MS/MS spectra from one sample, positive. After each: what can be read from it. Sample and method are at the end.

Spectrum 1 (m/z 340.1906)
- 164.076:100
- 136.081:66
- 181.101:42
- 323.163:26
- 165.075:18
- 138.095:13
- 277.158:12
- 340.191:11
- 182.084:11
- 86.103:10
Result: Mass differences fit NH3 to 323.163. Formula candidates: C13H30N3O5S+ (score 0.18, explains 71%). tR 234 s.

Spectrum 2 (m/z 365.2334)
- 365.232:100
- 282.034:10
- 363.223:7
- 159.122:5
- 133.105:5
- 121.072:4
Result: Ion formula probably C19H34NaO5+. This ion alone may not settle the call. tR 381 s.

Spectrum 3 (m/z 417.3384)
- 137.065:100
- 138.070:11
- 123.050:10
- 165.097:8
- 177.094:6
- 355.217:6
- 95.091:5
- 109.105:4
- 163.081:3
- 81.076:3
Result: Ion formula probably C27H45O3+. This scan alone may not settle the call. Some main peaks are unassigned, so the spectrum may be mixed. tR 450 s.

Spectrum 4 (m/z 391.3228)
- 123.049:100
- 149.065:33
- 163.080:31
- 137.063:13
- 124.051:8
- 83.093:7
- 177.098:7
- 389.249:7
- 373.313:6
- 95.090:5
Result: Ion formula probably C25H43O3+. This scan alone may not settle the call. Some main peaks are unassigned, so the spectrum may be mixed. tR 458 s.

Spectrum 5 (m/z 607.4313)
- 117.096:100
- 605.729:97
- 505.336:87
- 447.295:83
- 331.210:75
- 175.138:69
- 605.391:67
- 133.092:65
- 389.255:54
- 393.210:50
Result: No annotation. tR 531 s.

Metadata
Species: Mus musculus
MS platform: impact
Study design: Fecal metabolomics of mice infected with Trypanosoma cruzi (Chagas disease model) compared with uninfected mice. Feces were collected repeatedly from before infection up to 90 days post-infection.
Run details: material: feces; health: Chagas disease (infected); method: LC-MS C18 positive ESI, maXis Impact; latitude and longitude as deposited: 32.84 N, 117.26 W; extract: 50% methanol; infection phase: post; time: day 64 post-infection; treatment: Trypanosoma cruzi infection (CL+Luc)
